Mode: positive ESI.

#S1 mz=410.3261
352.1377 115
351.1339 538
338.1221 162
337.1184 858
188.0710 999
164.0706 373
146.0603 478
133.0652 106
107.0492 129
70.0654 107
Tentative composition C24H44NO4+. Observed at 234 s.

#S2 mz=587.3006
297.1486 255 C19H21O3+
295.1332 136 C19H19O3+
279.1382 117 C19H19O2+
271.1326 88 C17H19O3+
247.1118 102 C18H15O+
219.0656 92 C12H11O4+
177.0549 730 C10H9O3+
145.0286 201 C9H5O2+
121.1014 300 C9H13+
83.0493 999 C5H7O+
C36H43O7+; most likely C36H42O7 as [M+H]+. No structure assigned. Likely class: Diarylheptanoids. Observed at 382 s.

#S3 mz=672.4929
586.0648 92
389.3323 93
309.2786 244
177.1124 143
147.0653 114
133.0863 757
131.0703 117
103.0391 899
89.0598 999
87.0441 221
Small ions: 147.0653 C6H11O4+, 133.0863 C6H13O3+, 131.0703 C6H11O3+, 103.0391 C4H7O3+, 89.0598 C4H9O2+, 87.0441 C4H7O2+. Often a marker: 133.0863 (polyethylene glycol unit), 89.0598 (polyethylene glycol unit); isomers are possible. Ranked ion formulas (unconfirmed): C35H72NNaO7P+, score 0.28. Observed at 371 s.

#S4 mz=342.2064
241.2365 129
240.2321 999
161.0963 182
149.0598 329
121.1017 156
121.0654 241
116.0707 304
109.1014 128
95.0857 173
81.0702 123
Small ions: 121.1017 C9H13+, 121.0654 C8H9O+, 116.0707 C5H10NO2+, 109.1014 C8H13+, 95.0857 C7H11+, 81.0702 C6H9+. Observed at 250 s.

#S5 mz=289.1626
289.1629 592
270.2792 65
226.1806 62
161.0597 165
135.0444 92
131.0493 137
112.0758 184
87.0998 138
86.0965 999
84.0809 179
C17H22NO3+; most likely C17H21NO3 as [M+H]+. No structure assigned. What was isolated is the M+1 isotope of that ion. Observed at 280 s.

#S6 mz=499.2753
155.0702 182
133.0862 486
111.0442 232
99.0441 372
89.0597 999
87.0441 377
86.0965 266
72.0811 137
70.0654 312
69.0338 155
Small ions: 155.0702 C8H11O3+, 133.0862 C6H13O3+, 111.0442 C6H7O2+, 99.0441 C5H7O2+, 89.0597 C4H9O2+, 87.0441 C4H7O2+, 86.0965 C5H12N+, 72.0811 C4H10N+, 70.0654 C4H8N+, 69.0338 C4H5O+. Often a marker: 133.0862 (polyethylene glycol unit), 89.0597 (polyethylene glycol unit), 86.0965 (leucine or isoleucine immonium); isomers are possible. Observed at 155 s.

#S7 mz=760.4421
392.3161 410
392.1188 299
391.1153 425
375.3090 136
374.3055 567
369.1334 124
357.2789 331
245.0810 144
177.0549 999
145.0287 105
Not annotated. Observed at 233 s.

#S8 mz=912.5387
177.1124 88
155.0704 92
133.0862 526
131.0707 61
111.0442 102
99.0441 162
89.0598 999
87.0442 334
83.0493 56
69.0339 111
Small ions: 155.0704 C8H11O3+, 133.0862 C6H13O3+, 131.0707 C6H11O3+, 111.0442 C6H7O2+, 99.0441 C5H7O2+, 89.0598 C4H9O2+, 87.0442 C4H7O2+, 83.0493 C5H7O+, 69.0339 C4H5O+. Often a marker: 133.0862 (polyethylene glycol unit), 89.0598 (polyethylene glycol unit); isomers are possible. Observed at 182 s.

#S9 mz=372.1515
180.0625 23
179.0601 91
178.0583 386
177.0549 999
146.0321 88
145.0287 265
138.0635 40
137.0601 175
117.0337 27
Small ions: 137.0601 C8H9O2+. Observed at 234 s.

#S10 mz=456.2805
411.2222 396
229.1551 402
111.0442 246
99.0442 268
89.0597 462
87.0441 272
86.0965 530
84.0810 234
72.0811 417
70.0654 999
Neutral losses: C2H7N to 411.2222. Small ions: 111.0442 C6H7O2+, 99.0442 C5H7O2+, 89.0597 C4H9O2+, 87.0441 C4H7O2+, 86.0965 C5H12N+, 84.0810 C5H10N+, 72.0811 C4H10N+, 70.0654 C4H8N+. Often a marker: 89.0597 (polyethylene glycol unit), 86.0965 (leucine or isoleucine immonium), 84.0810 (lysine or pipecolate immonium); isomers are possible. Observed at 141 s.

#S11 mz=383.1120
383.1115 52 C21H19O7+ precursor
365.3166 42
348.2893 30
178.0583 78
177.0549 999 C10H9O3+
147.0443 163 C9H7O2+
145.0287 451 C9H5O2+
121.0651 44 C8H9O+
117.0337 35
72.0811 35
Tentative composition C21H19O7+. Observed at 236 s.

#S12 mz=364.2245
253.1523 146
219.1492 193 C13H19N2O+ (loss of C6H11NO3)
201.1239 153 C9H17N2O3+ (loss of C10H13NO)
173.1287 999 C8H17N2O2+ (loss of C11H13NO2)
166.0864 126 C9H12NO2+ (loss of C10H18N2O2)
120.0810 402 C8H10N+
89.0598 142
86.0965 310 C5H12N+
81.0337 81 C5H5O+
72.0811 235 C4H10N+
C19H30N3O4+; most likely C19H29N3O4 as [M+H]+. No structure assigned. Likely class: Polypeptides. Observed at 162 s.
Possible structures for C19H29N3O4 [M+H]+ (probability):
- Val-Val-Phe, CC(C)C(N)C(=O)NC(C(=O)NC(Cc1ccccc1)C(=O)O)C(C)C 0.09
- Val-Phe-Val, CC(C)C(N)C(=O)NC(Cc1ccccc1)C(=O)NC(C(=O)O)C(C)C 0.04
- something else 0.87

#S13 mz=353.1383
336.2898 151
285.1122 200 C17H17O4+ (loss of C4H4O)
259.0966 320 C15H15O4+ (loss of C6H6O)
253.0859 115 C16H13O3+ (loss of C5H8O2)
229.0860 219 C14H13O3+ (loss of C7H8O2)
197.0602 254 C13H9O2+ (loss of C8H12O3)
177.0549 456 C10H9O3+ (loss of C11H12O2)
161.0598 298 C10H9O2+ (loss of C11H12O3)
145.0286 160 C9H5O2+
137.0601 999 C8H9O2+
[M+H]+ of C21H20O5; a weak lead is 1,7-bis(4-hydroxy-3-methoxyphenyl)-1,4,6-heptatrien-3-one, COc1cc(C=CC=CC(=O)C=Cc2ccc(O)c(OC)c2)ccc1O or something close to it. Observed at 256 s.
Possible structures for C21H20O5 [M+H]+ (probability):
- 1,7-bis(4-hydroxy-3-methoxyphenyl)-1,4,6-heptatrien-3-one, COc1cc(C=CC=CC(=O)C=Cc2ccc(O)c(OC)c2)ccc1O 0.37
- COc1cc(C=CC(O)=CC(=O)C=Cc2ccc(O)c(C)c2)ccc1O 0.04
- 7,7-bis(4-hydroxy-3-methoxyphenyl)hepta-1,4,6-trien-3-one, C=CC(=O)C=CC=C(c1ccc(O)c(OC)c1)c1ccc(O)c(OC)c1 0.04
- something else 0.55

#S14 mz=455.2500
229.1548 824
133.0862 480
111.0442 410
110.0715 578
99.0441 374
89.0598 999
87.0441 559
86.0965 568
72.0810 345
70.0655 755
Ranked ion formulas (unconfirmed): C21H35N4O7+, score 0.53. Top candidate: [M+H]+ of C21H34N4O7. If C21H35N4O7+: fragments: 229.1548 C11H21N2O3+, 133.0862 C6H13O3+, 111.0442 C6H7O2+, 110.0715 C5H8N3+, 99.0441 C5H7O2+, 89.0598 C4H9O2+, 87.0441 C4H7O2+, 86.0965 C5H12N+, 72.0810 C4H10N+, 70.0655 C4H8N+. Observed at 150 s.

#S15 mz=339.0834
339.0834 602 C15H19N2O3S2+ precursor
255.1015 615
223.0756 234 C15H11O2+ (loss of H8N2OS2)
190.0325 666 C10H8NOS+ (loss of C5H11NO2S)
186.0588 999 C8H12NO2S+ (loss of C7H7NOS)
177.0549 651 C10H9O3+ (loss of C5H10N2S2)
160.0428 705 C6H10NO2S+ (loss of C9H9NOS)
147.0443 753 C9H7O2+ (loss of C6H12N2OS2)
145.0284 168 C9H5O2+ (loss of C6H14N2OS2)
90.9767 273
[M+H]+ of C15H18N2O3S2; a weak lead is Pyochelin Methyl Ester, COC(=O)C1CSC(C2CSC(c3ccccc3O)=N2)N1C or something close to it. Observed at 309 s.
Possible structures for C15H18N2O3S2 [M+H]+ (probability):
- Thiazostatin B, CN1C(C2CSC(c3ccccc3O)=N2)SCC1(C)C(=O)O 0.30
- Pyochelin Methyl Ester, COC(=O)C1CSC(C2CSC(c3ccccc3O)=N2)N1C 0.11
- something else 0.59

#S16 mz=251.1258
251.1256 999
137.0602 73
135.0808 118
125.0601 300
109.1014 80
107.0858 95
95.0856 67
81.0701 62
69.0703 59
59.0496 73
Small ions: 125.0601 C7H9O2+, 109.1014 C8H13+, 107.0858 C8H11+, 95.0856 C7H11+, 81.0701 C6H9+, 69.0703 C5H9+, 59.0496 C3H7O+. Observed at 225 s.

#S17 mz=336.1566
279.1339 87 C14H19N2O4+ (loss of C2H3NO)
233.1650 92 C14H21N2O+ (loss of C2HNO4)
181.1054 132
180.1021 999 C10H14NO2+ (loss of C6H8N2O3)
120.0810 267 C8H10N+
101.0598 110 C5H9O2+
86.0965 274 C5H12N+
81.0336 85 C5H5O+
80.0497 113 C5H6N+
70.0654 138 C4H8N+
Tentative composition C16H22N3O5+. Another ion of the same compound would help confirm this. Observed at 135 s.

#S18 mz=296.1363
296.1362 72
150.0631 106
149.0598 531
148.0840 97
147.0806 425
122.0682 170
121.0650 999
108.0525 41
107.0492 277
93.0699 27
The ion is C19H19O3+. What was isolated is the M+1 isotope of that ion. Observed at 253 s.

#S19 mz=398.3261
318.2517 92
317.2481 183 C21H33O2+ (loss of C2H11NO2)
296.2948 999 C19H38NO+ (loss of C4H6O3)
145.0614 238
129.0551 157 C6H9O3+
111.0444 137 C6H7O2+
101.0600 160 C5H9O2+
91.8884 83
71.0860 173 C5H11+
57.0705 118 C4H9+
Tentative composition C23H44NO4+. Observed at 315 s.

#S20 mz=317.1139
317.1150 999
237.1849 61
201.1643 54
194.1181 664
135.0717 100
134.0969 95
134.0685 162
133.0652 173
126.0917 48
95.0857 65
Tentative composition C19H18NaO3+. Another ion of the same compound would help confirm this. Observed at 249 s.

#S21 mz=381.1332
259.0969 158 C15H15O4+ (loss of C7H6O2)
257.0810 150 C15H13O4+ (loss of C7H8O2)
232.0687 68
231.0652 362 C13H11O4+ (loss of C9H10O2)
197.0603 48 C13H9O2+ (loss of C9H12O4)
178.0582 92
177.0549 999 C10H9O3+
145.0286 150 C9H5O2+
137.0603 57 C8H9O2+
131.0497 128 C9H7O+
C22H21O6+; most likely C22H20O6 as [M+H]+. No structure assigned. Observed at 293 s.

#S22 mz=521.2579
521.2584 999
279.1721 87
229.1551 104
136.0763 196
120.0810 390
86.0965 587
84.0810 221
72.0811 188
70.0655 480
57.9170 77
Small ions: 136.0763 C8H10NO+, 120.0810 C8H10N+, 86.0965 C5H12N+, 84.0810 C5H10N+, 72.0811 C4H10N+, 70.0655 C4H8N+. Often a marker: 136.0763 (tyrosine immonium), 120.0810 (phenylalanine immonium), 86.0965 (leucine or isoleucine immonium); isomers are possible. Observed at 154 s.

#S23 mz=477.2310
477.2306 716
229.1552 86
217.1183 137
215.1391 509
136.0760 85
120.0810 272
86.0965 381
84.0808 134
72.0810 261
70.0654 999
Small ions: 136.0760 C8H10NO+, 120.0810 C8H10N+, 86.0965 C5H12N+, 84.0808 C5H10N+, 72.0810 C4H10N+, 70.0654 C4H8N+. Often a marker: 120.0810 (phenylalanine immonium), 86.0965 (leucine or isoleucine immonium), 70.0654 (proline immonium); isomers are possible. Observed at 150 s.

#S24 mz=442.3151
389.2687 253 C24H37O4+ (loss of 2 H2O + NH3)
371.2584 416 C24H35O3+ (loss of H9NO3)
353.2480 434 C24H33O2+ (loss of H11NO4)
293.1870 181
272.1283 999
168.1021 574 C9H14NO2+
89.0599 195
83.0857 193 C6H11+
81.0700 254 C6H9+
59.0496 510 C3H7O+
Tentative composition C24H44NO6+. Another ion of the same compound would help confirm this. Observed at 225 s.

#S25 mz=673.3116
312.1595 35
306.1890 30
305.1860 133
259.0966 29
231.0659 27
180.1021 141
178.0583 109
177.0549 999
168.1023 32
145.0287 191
Ranked ion formulas (unconfirmed): C38H45N2O9+, score 0.22. Observed at 275 s.

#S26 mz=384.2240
367.1964 999 C16H31O9+ (loss of NH3)
133.0862 474 C6H13O3+
130.0867 258
111.0442 541 C6H7O2+
99.0442 455 C5H7O2+
89.0598 909 C4H9O2+
87.0442 649 C4H7O2+
86.0965 340
72.0810 255
69.0339 413 C4H5O+
Tentative composition C16H34NO9+. Observed at 132 s.

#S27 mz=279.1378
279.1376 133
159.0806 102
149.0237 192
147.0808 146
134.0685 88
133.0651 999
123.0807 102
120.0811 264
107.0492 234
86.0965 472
Small ions: 120.0811 C8H10N+, 107.0492 C7H7O+, 86.0965 C5H12N+. Often a marker: 120.0811 (phenylalanine immonium), 86.0965 (leucine or isoleucine immonium); isomers are possible. Ranked ion formulas (unconfirmed): C11H23N2O4S+, score 0.13. Observed at 223 s.
